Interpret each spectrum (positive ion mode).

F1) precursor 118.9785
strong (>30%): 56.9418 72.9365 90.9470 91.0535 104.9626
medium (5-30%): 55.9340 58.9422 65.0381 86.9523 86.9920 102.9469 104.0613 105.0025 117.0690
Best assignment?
Likely iron adduct ion: FeC2H7O2+. (p = 0.97). Retention time: 12.2 min.

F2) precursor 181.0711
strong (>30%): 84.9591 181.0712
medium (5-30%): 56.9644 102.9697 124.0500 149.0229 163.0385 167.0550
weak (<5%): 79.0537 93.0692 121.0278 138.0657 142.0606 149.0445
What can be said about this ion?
Ion formula probably C7H9N4O2+. A better scan would help confirm this. Much of the strong signal is not assigned to this ion. Retention time: 12.2 min.

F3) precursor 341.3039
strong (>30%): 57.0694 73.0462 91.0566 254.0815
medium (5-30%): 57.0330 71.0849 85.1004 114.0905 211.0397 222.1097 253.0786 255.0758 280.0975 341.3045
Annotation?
The ion is C21H41O3+. A better scan would help confirm this. Much of the strong signal is not assigned to this ion. Retention time: 12.2 min.

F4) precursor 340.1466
strong (>30%): 57.0694 [C4H9+] 71.0849 [C5H11+] 73.0462 91.0566 [C4H11S+] 254.0816
medium (5-30%): 57.0330 [C3H5O+] 81.0692 [C6H9+] 83.0847 [C6H11+] 85.1005 [C6H13+] 95.0848 [C7H11+] 105.0722 [C5H13S+] 222.1098 253.0786 [C15H13N2S+ (loss of C4H9NO)] 280.0976
What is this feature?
[M+H]+ of C19H21N3OS; best candidate, uncertain: Quetiapine Hydroxy Impurity, OCCN1CCN(C2=Nc3ccccc3Sc3ccccc32)CC1. Class: Benzothiazepines. A better scan would help confirm this. (p = 0.64). Retention time: 12.2 min.
Candidates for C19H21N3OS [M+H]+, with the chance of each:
- Quetiapine Hydroxy Impurity, OCCN1CCN(C2=Nc3ccccc3Sc3ccccc32)CC1, p=0.64
- [CH2-][S+]1C2=C(C=C=C2)C(N2CCN(CCO)CC2)=Nc2ccccc21 (in silico), p=0.03
- not listed, p=0.33

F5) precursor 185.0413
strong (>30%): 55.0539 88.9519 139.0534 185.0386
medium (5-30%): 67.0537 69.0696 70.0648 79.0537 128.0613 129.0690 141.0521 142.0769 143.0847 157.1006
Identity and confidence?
Losses from the precursor: CO2 to 141.0521. By mass alone: 55.0539 C4H7+. Retention time: 12.2 min.

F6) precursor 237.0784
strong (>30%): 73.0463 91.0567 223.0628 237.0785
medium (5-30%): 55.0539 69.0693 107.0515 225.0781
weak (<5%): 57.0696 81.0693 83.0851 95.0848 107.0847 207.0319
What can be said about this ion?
Likely siloxane background ion. (p = 0.95). Retention time: 12.2 min.

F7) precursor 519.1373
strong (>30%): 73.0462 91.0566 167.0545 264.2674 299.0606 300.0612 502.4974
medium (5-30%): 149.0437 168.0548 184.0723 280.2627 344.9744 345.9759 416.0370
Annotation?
Likely siloxane background ion. A better scan would help confirm this. (p = 0.93). Retention time: 12.2 min.

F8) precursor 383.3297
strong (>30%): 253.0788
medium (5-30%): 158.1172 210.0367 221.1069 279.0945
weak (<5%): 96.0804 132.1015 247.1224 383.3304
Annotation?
The ion is C27H43O+. A better scan would help confirm this. Much of the strong signal is not assigned to this ion. Retention time: 12.2 min.

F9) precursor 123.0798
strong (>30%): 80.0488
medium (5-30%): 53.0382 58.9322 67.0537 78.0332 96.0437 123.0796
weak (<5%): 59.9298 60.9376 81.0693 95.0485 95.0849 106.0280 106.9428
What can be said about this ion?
The ion is C8H11O+. A better scan would help confirm this. Retention time: 12.2 min.

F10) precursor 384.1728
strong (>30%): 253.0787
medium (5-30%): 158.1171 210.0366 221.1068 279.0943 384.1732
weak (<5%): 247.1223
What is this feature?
C21H25N3O2S, seen as [M+H]+; assigned to Quetiapine, OCCOCCN1CCN(C2=Nc3ccccc3Sc3ccccc32)CC1. Retention time: 12.2 min.

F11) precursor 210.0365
strong (>30%): 210.0361 [C13H8NS+ precursor]
medium (5-30%): 139.0537 [C11H7+ (loss of C2HNS)] 183.0258 [C12H7S+ (loss of HCN)] 201.0364
weak (<5%): 136.0750 140.0488 [C10H6N+ (loss of C3H2S)] 166.0646 [C12H8N+ (loss of CS)] 177.0569 178.0622 184.0208 [C11H6NS+ (loss of C2H2)] 194.0958 195.0672 196.0752 202.0318
What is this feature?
Ion formula probably C13H8NS+. May be an in-source fragment. (p = 0.63). Retention time: 12.2 min.

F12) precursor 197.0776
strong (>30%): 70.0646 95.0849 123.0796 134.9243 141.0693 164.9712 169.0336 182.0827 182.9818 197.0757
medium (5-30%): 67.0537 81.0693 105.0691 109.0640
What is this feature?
By mass alone: 95.0849 C7H11+, 81.0693 C6H9+, 67.0537 C5H7+. Retention time: 12.2 min.

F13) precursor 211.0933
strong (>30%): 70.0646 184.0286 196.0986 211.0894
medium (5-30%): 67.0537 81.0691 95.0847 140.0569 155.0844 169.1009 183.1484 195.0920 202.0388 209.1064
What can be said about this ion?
By mass alone: 95.0847 C7H11+, 81.0691 C6H9+, 70.0646 C4H8N+, 67.0537 C5H7+. Retention time: 12.2 min.

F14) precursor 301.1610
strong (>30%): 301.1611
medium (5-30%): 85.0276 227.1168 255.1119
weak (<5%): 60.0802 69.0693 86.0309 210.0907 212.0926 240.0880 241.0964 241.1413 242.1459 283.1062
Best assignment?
By mass alone: 85.0276 C4H5O2+, 69.0693 C5H9+, 60.0802 C3H10N+. Retention time: 12.2 min.

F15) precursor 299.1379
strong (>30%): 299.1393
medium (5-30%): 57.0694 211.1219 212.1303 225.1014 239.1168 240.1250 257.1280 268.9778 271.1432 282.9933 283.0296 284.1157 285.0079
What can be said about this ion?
Losses from the precursor: CO to 271.1432, C2H4O2 to 239.1168. Ranked ion formulas (unconfirmed): C17H19N2O3+ (score 0.91, explains 51%). If right, neutral C17H18N2O3, [M+H]+. Under C17H19N2O3+: fragments: 271.1432 C16H19N2O2+, 239.1168 C15H15N2O+, 225.1014 C14H13N2O+, 211.1219 C14H15N2+, 57.0694 C4H9+. Retention time: 12.2 min.

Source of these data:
Sample origin: Homo sapiens
MS platform: Orbitrap Fusion Lumos
Preparation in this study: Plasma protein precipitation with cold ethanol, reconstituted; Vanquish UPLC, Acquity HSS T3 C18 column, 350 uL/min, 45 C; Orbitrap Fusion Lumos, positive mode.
Extract: cold ethanol protein precipitation
Material: plasma (NIST SRM 1950)
Method: C18 HSS T3, positive mode
Data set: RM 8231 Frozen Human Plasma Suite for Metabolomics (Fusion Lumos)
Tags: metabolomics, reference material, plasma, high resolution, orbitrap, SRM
